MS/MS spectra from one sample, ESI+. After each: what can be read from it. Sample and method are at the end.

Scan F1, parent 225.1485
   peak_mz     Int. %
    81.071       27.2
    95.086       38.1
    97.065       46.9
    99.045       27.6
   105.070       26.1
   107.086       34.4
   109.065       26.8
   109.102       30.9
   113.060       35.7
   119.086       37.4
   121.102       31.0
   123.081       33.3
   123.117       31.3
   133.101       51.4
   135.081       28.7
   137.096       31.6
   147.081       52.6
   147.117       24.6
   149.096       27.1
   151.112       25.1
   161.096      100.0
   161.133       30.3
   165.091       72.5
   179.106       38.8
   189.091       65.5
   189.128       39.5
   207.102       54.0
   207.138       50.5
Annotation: Mass differences fit H2O to 207.138, 2 H2O to 189.128, C2H6O to 179.106, CH2O2 + H2O to 161.133. Fragments with one fitting formula: 161.133 C12H17+, 147.117 C11H15+, 133.101 C10H13+, 123.117 C9H15+, 121.102 C9H13+, 119.086 C9H11+, 109.102 C8H13+, 109.065 C7H9O+, 107.086 C8H11+, 105.070 C8H9+, 99.045 C5H7O2+, 97.065 C6H9O+, 95.086 C7H11+, 81.071 C6H9+. Formula: undetermined. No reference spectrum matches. Elutes at 12.2 min.

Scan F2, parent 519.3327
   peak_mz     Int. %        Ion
    81.071       40.3    C6H9+
    95.050       50.5   C6H7O+
    95.086       60.4   C7H11+
   107.086       41.9   C8H11+
   109.065       51.5   C7H9O+
   109.102       39.2   C8H13+
   119.086       52.7   C9H11+
   121.101       34.6   C9H13+
   131.086       35.0  C10H11+
   133.101       40.0  C10H13+
   135.117       34.1  C10H15+
   145.101       65.0  C11H13+
   147.117       38.2  C11H15+
   157.102       42.3  C12H13+
   159.117       62.5  C12H15+
   161.096       44.5 C11H13O+
   171.117       43.6  C13H15+
   173.133      100.0  C13H17+
   175.148       38.8  C13H19+
   185.133       48.6  C14H17+
   187.148       52.1  C14H19+
   189.128       69.6 C13H17O+
   191.143       39.6 C13H19O+
   199.149       36.9  C15H19+
   201.128       41.6 C14H17O+
   215.144       38.7 C15H19O+
   219.138       65.9 C14H19O2+
   229.159       41.6 C16H21O+
Annotation: Ion C30H47O7+, likely [M+H]+ of C30H46O7; structure open. Estimated probability 0.89. Elutes at 12.2 min.

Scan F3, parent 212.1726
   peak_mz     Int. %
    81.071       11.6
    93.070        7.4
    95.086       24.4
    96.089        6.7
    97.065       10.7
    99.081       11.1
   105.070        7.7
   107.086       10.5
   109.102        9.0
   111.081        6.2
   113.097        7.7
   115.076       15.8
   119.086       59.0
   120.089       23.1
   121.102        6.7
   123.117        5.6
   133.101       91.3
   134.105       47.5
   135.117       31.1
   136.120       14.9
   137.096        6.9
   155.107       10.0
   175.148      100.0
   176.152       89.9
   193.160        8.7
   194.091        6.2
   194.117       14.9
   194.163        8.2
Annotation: Ion C13H23O2+, likely [M+H]+ of C13H22O2; structure open. The selected precursor is its M+1 isotope peak. Estimated probability 0.88. Elutes at 12.9 min.

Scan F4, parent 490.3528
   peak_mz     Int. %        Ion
    81.071       20.8    C6H9+
    86.097       68.2
    95.086       37.2   C7H11+
    97.065       85.4   C6H9O+
   107.086       26.6   C8H11+
   116.071       27.3
   119.086       36.4   C9H11+
   121.102       30.2   C9H13+
   133.101       30.1  C10H13+
   145.101       25.0  C11H13+
   147.117       32.2  C11H15+
   159.117       58.3  C12H15+
   161.133       61.4  C12H17+
   173.133       54.8  C13H17+
   175.148       46.1  C13H19+
   187.149       39.7  C14H19+
   191.143       33.1 C13H19O+
   193.159       24.5 C13H21O+
   199.148       39.5  C15H19+
   201.164       24.8  C15H21+
   213.164       27.7  C16H21+
   217.159       30.7 C15H21O+
   234.149       37.4 C14H20NO2+
   355.264       27.4 C24H35O2+
   356.267      100.0
   397.273       93.4 C26H37O3+ loss of C3H11NO2
   437.305       53.8 C29H41O3+ loss of 2 H2O + NH3
   455.316       90.3 C29H43O4+ loss of H2O + NH3
Annotation: The ion is C29H48NO5+. Estimated probability 1.00. Elutes at 13.9 min.

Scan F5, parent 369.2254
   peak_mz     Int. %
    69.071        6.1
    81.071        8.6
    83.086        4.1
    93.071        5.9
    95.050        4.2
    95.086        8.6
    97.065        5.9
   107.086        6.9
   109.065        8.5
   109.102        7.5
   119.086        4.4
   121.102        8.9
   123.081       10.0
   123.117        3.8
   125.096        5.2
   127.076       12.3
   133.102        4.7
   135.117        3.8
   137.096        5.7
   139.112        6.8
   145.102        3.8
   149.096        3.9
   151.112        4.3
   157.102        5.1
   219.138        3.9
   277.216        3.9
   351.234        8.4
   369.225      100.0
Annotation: Fragments with one fitting formula: 157.102 C12H13+, 145.102 C11H13+, 135.117 C10H15+, 133.102 C10H13+, 123.117 C9H15+, 121.102 C9H13+, 119.086 C9H11+, 109.102 C8H13+, 109.065 C7H9O+, 107.086 C8H11+, 97.065 C6H9O+, 95.086 C7H11+, 95.050 C6H7O+, 93.071 C7H9+, 83.086 C6H11+, 81.071 C6H9+, 69.071 C5H9+. Formula candidates: C20H33O6+ (score 0.27, explains 94%). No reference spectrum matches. Elutes at 12.7 min.

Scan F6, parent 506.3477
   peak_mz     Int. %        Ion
    95.086        5.9   C7H11+
   107.086        5.4   C8H11+
   111.081        5.7  C7H11O+
   119.086        6.1   C9H11+
   133.101        5.7  C10H13+
   145.101        6.1  C11H13+
   147.117        6.3  C11H15+
   149.133        7.8  C11H17+
   159.117        8.0  C12H15+
   161.133       10.2  C12H17+
   173.133       13.2  C13H17+
   175.148       19.8  C13H19+
   187.149       14.0  C14H19+
   191.143       29.3 C13H19O+
   193.159       21.1 C13H21O+
   205.159        5.8 C14H21O+
   209.154        9.9 C13H21O2+
   217.159        7.1 C15H21O+
   233.154        7.4 C15H21O2+
   337.253        5.4
   355.264      100.0 C24H35O2+
   356.267        7.0
   373.274       17.3 C24H37O3+
   379.300        7.3 C27H39O+
   389.285        6.6 C28H37O+
   397.311        5.6 C27H41O2+
   407.295       19.8 C28H39O2+ loss of CH9NO4
   425.307        9.8 C28H41O3+ loss of CH7NO3
Annotation: Ion C29H48NO6+, likely [M+NH4]+ of C29H44O6; structure open. Estimated probability 0.86. Elutes at 13.6 min.

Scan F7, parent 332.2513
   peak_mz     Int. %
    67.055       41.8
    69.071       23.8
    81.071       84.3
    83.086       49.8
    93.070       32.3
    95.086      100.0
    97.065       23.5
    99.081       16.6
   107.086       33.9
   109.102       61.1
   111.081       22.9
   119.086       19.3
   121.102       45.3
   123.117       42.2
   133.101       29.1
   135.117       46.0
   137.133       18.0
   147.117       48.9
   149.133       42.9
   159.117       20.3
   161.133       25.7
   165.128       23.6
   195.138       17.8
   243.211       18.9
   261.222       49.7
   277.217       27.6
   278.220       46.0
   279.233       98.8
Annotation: Mass differences fit 3 H2O to 278.220. Fragments with one fitting formula: 123.117 C9H15+, 121.102 C9H13+, 119.086 C9H11+, 111.081 C7H11O+, 109.102 C8H13+, 107.086 C8H11+, 99.081 C6H11O+, 97.065 C6H9O+, 95.086 C7H11+, 93.070 C7H9+, 83.086 C6H11+, 81.071 C6H9+, 69.071 C5H9+, 67.055 C5H7+. Formula: undetermined. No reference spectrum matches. Elutes at 12.9 min.

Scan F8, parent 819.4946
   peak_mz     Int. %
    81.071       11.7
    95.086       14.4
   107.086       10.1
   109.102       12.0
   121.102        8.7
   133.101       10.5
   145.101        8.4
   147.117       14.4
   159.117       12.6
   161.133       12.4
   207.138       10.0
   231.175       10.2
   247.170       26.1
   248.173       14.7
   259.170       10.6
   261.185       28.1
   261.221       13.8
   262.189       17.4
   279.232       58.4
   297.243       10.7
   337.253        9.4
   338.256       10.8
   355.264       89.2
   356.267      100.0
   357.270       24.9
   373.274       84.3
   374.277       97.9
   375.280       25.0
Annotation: Fragments with one fitting formula: 161.133 C12H17+, 159.117 C12H15+, 147.117 C11H15+, 145.101 C11H13+, 133.101 C10H13+, 121.102 C9H13+, 109.102 C8H13+, 107.086 C8H11+, 95.086 C7H11+, 81.071 C6H9+. Formula: undetermined. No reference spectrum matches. Elutes at 12.9 min.

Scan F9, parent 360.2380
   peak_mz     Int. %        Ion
    81.071       43.3    C6H9+
    86.097       58.0  C5H12N+
    93.070       30.0    C7H9+
    95.050       27.1   C6H7O+
    95.086       76.3   C7H11+
    97.065       35.0   C6H9O+
   107.086       40.2   C8H11+
   109.065       25.2   C7H9O+
   109.102       58.4   C8H13+
   112.113       42.3  C7H14N+
   119.086       25.5   C9H11+
   121.102       32.7   C9H13+
   123.081       27.6  C8H11O+
   123.117       22.6   C9H15+
   125.096       33.1  C8H13O+
   130.123       21.6 C7H16NO+
   135.117       24.6  C10H15+
   137.096       44.7  C9H13O+
   155.107       25.1 C9H15O2+
   159.117       21.4  C12H15+
   170.118       53.4 C9H16NO2+
   172.133       78.6 C9H18NO2+
   190.144       52.0 C9H20NO3+
   268.028       27.4
   282.206       67.5 C16H28NO3+ loss of C2H6O3
   324.216      100.0
   342.226       23.7
   342.255       23.7
Annotation: Ion C18H34NO6+, likely [M+H]+ of C18H33NO6; structure open. Estimated probability 0.82. Elutes at 12.4 min.

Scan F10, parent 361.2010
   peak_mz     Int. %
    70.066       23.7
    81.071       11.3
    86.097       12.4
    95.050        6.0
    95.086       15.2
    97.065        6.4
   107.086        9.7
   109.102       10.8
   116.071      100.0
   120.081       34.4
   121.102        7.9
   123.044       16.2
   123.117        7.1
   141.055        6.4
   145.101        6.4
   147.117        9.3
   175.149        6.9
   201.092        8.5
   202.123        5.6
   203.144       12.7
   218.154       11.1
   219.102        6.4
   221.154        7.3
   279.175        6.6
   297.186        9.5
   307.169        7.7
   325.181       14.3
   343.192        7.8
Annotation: Mass differences fit 2 H2O to 325.181. Fragments with one fitting formula: 147.117 C11H15+, 145.101 C11H13+, 123.117 C9H15+, 121.102 C9H13+, 120.081 C8H10N+, 116.071 C5H10NO2+, 109.102 C8H13+, 107.086 C8H11+, 97.065 C6H9O+, 95.086 C7H11+, 95.050 C6H7O+, 86.097 C5H12N+, 81.071 C6H9+, 70.066 C4H8N+. Often a marker: 120.081 (phenylalanine immonium), 70.066 (proline immonium); isomers are possible. Formula: undetermined. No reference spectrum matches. Elutes at 13.5 min.

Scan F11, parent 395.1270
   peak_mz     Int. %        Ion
    69.071        4.4    C5H9+
    86.097        7.0  C5H12N+
   190.032        6.6 C10H8NOS+
   236.038      100.0 C11H10NO3S+
   238.053        2.5
   264.033        3.4
   281.060       13.1 C12H13N2O4S+
   282.043        3.6
   293.059        2.9
   294.116        3.5
   306.116        2.5
   321.127       33.5 C16H21N2O3S+ loss of C2H2O3
   331.111        4.2 C17H19N2O3S+ loss of CH2O2 + H2O
   349.122       40.8 C17H21N2O4S+ loss of CH2O2
   395.128        3.6 C18H23N2O6S+ precursor
Annotation: Ion C18H23N2O6S+, likely [M+H]+ of C18H22N2O6S; structure open. Likely class: Carboxylic acids and derivatives. Estimated probability 0.81. Elutes at 13.5 min.

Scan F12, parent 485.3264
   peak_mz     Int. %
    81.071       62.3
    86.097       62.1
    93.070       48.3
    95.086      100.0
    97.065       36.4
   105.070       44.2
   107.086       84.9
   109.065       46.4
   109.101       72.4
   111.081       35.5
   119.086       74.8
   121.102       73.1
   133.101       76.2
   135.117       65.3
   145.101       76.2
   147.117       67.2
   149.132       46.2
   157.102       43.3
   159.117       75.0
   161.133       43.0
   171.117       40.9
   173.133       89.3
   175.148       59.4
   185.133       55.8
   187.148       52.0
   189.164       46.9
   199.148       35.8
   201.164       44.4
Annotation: Fragments with one fitting formula: 173.133 C13H17+, 171.117 C13H15+, 161.133 C12H17+, 159.117 C12H15+, 157.102 C12H13+, 149.132 C11H17+, 147.117 C11H15+, 145.101 C11H13+, 135.117 C10H15+, 133.101 C10H13+, 121.102 C9H13+, 119.086 C9H11+, 109.101 C8H13+, 109.065 C7H9O+, 107.086 C8H11+, 105.070 C8H9+, 95.086 C7H11+, 93.070 C7H9+, 86.097 C5H12N+, 81.071 C6H9+. Often a marker: 86.097 (leucine or isoleucine immonium); isomers are possible. Formula: undetermined. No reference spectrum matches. Elutes at 13.5 min.

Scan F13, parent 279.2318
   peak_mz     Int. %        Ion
    57.071       17.9    C4H9+
    67.055       55.4    C5H7+
    69.071       11.9    C5H9+
    71.086       11.1   C5H11+
    79.055        9.2    C6H7+
    81.071       87.0    C6H9+
    83.086       10.1   C6H11+
    85.102       20.3   C6H13+
    93.070       15.8    C7H9+
    95.086       85.8   C7H11+
    99.081       14.5  C6H11O+
   107.086       15.8   C8H11+
   109.102       38.9   C8H13+
   113.096       26.1  C7H13O+
   119.086        9.1   C9H11+
   121.102       16.9   C9H13+
   123.081       10.5  C8H11O+
   123.117       23.6   C9H15+
   133.101       15.7  C10H13+
   135.117       15.3  C10H15+
   137.133       22.8  C10H17+
   147.117       15.7  C11H15+
   149.024      100.0
   149.133       15.5  C11H17+
   159.117        9.6
   173.133       16.0
   261.222       11.2 C18H29O+ loss of H2O
   279.232       40.5 C18H31O2+ precursor
Annotation: The ion is C18H31O2+. Estimated probability 1.00. Elutes at 13.5 min.

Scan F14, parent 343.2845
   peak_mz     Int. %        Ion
    69.071       13.2    C5H9+
    81.071       25.0    C6H9+
    83.086       13.2   C6H11+
    85.066        9.7   C5H9O+
    93.055       17.7  C3H9O3+
    93.071       18.3    C7H9+
    95.050      100.0   C6H7O+
    95.086       25.8   C7H11+
    97.065       13.6   C6H9O+
   107.086       14.6   C8H11+
   109.065       17.6   C7H9O+
   109.102       23.8   C8H13+
   111.081       12.4  C7H11O+
   113.060        9.7  C6H9O2+
   119.086        8.8   C9H11+
   121.102       13.3   C9H13+
   123.081       12.1  C8H11O+
   123.117       17.8   C9H15+
   127.076       16.9 C7H11O2+
   135.117       11.4  C10H15+
   137.096        9.1  C9H13O+
   137.133        8.5  C10H17+
   139.075        9.4 C8H11O2+
   149.133       10.8  C11H17+
   163.112        9.6 C11H15O+
   289.180       12.6
   289.253       17.0 C20H33O+ loss of 3 H2O
   307.264       11.0 C20H35O2+ loss of 2 H2O
Annotation: Ion C20H39O4+, likely [M+H]+ of C20H38O4; structure open. Estimated probability 0.76. Elutes at 12.5 min.

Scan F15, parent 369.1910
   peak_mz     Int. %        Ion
    81.071       39.6    C6H9+
    95.086       49.9   C7H11+
   107.086       37.4   C8H11+
   109.102       52.0   C8H13+
   121.102       55.1   C9H13+
   123.081       39.5  C8H11O+
   123.117       35.6   C9H15+
   133.101       31.2  C10H13+
   137.060       38.4  C8H9O2+
   137.096       38.9  C9H13O+
   149.097       31.4 C10H13O+
   151.076       32.1 C9H11O2+
   151.112       60.8 C10H15O+
   165.055       36.3  C9H9O3+
   179.107       59.0 C11H15O2+
   183.066       36.2 C9H11O4+
   191.071       29.6 C11H11O3+
   193.087       42.2 C11H13O3+
   227.144       31.2 C16H19O+
   235.097       58.4 C13H15O4+
   273.149       43.5 C17H21O3+ loss of C2H8O4
   285.150       32.2 C18H21O3+ loss of CH8O4
   287.165       39.9 C18H23O3+ loss of CH6O4
   303.160       50.6 C18H23O4+ loss of CH6O3
   315.160      100.0 C19H23O4+ loss of 3 H2O
   315.197       30.5
   333.170       70.8 C19H25O5+ loss of 2 H2O
   351.231       54.7
Annotation: Ion C19H29O7+, likely [M+H]+ of C19H28O7; structure open. Estimated probability 0.85. Elutes at 12.5 min.

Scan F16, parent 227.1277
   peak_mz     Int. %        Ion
    67.055       10.0    C5H7+
    69.071       10.9    C5H9+
    76.040       48.6
    81.071       16.3    C6H9+
    93.070       12.6    C7H9+
    95.086       16.2   C7H11+
    99.045        9.6  C5H7O2+
   107.086       27.9   C8H11+
   109.065       26.4   C7H9O+
   109.102      100.0   C8H13+
   110.105       50.5
   121.102       29.2   C9H13+
   123.081       19.0  C8H11O+
   123.117       28.6   C9H15+
   124.121       21.1
   135.117       31.9 C10H15+ loss of C2H4O4
   145.101       18.7 C11H13+ loss of CH6O4
   151.112       13.2 C10H15O+ loss of C2H4O3
   152.115       11.7
   158.081       10.6
   163.112       78.5 C11H15O+ loss of CH2O2 + H2O
   169.086       34.9 C9H13O3+ loss of C3H6O
   180.139       13.5
   181.123       31.1 C11H17O2+ loss of CH2O2
   181.142       16.3
   191.107       24.6 C12H15O2+ loss of 2 H2O
   209.117       14.0 C12H17O3+ loss of H2O
   227.128       43.4 C12H19O4+ precursor
Annotation: Ion C12H19O4+, likely [M+H]+ of C12H18O4; structure open. Estimated probability 0.75. Elutes at 12.6 min.

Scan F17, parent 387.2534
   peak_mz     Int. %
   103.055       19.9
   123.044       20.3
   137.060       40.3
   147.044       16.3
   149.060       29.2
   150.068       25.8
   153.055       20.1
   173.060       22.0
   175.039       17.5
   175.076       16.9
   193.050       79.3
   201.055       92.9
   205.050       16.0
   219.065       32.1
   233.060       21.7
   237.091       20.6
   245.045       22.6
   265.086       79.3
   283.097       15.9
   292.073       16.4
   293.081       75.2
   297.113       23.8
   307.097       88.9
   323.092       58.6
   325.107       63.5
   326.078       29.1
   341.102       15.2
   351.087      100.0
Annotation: Best ion formula, uncertain: C24H35O4+. Much of the strong signal is not assigned to this ion. Elutes at 12.1 min.

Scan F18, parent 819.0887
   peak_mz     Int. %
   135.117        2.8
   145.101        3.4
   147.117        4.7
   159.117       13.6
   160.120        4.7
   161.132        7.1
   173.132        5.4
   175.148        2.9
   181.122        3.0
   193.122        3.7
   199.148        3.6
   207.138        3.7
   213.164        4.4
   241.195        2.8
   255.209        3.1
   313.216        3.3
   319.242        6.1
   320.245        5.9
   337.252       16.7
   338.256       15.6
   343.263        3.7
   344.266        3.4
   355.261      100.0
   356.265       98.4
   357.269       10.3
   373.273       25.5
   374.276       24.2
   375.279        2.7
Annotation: Fragments with one fitting formula: 173.132 C13H17+, 161.132 C12H17+, 159.117 C12H15+. Formula: undetermined. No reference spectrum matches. Elutes at 13.2 min.

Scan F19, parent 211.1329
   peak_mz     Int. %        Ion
    69.071       25.4    C5H9+
    71.050       23.7   C4H7O+
    81.071       32.2    C6H9+
    83.086       17.0   C6H11+
    93.071       19.4    C7H9+
    95.086       52.9   C7H11+
   105.034      100.0   C7H5O+
   105.071       17.5    C8H9+
   107.086       33.2   C8H11+
   109.065       22.1   C7H9O+
   109.102       35.8   C8H13+
   111.081       16.6  C7H11O+
   119.086       42.5 C9H11+ loss of C3H8O3
   121.102       33.6 C9H13+ loss of C3H6O3
   123.081       22.9 C8H11O+ loss of C4H8O2
   123.117       22.4 C9H15+ loss of C3H4O3
   133.101       95.5 C10H13+ loss of C2H6O3
   135.117       28.5 C10H15+ loss of C2H4O3
   137.096       17.5 C9H13O+ loss of C3H6O2
   147.117       50.3 C11H15+ loss of CH2O2 + H2O
   151.112       73.2 C10H15O+ loss of C2H4O2
   153.091       18.3 C9H13O2+ loss of C3H6O
   165.127       20.0 C11H17O+ loss of CH2O2
   175.112       33.5 C12H15O+ loss of 2 H2O
   175.148       84.7
   193.123       65.9 C12H17O2+ loss of H2O
   193.159       37.0
   211.132       29.9 C12H19O3+ precursor
Annotation: Ion C12H19O3+, likely [M+H]+ of C12H18O3; structure open. Estimated probability 0.80. Elutes at 13.6 min.

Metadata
Organism or sample type: Mus musculus
Instrument: Q-Exactive
Study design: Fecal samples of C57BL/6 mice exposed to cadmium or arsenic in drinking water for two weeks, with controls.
Sample: medium: drinking water; strain: C57BL/6; time: 2 weeks exposure; material: feces; method: nanoLC Q-Exactive positive DDA
Data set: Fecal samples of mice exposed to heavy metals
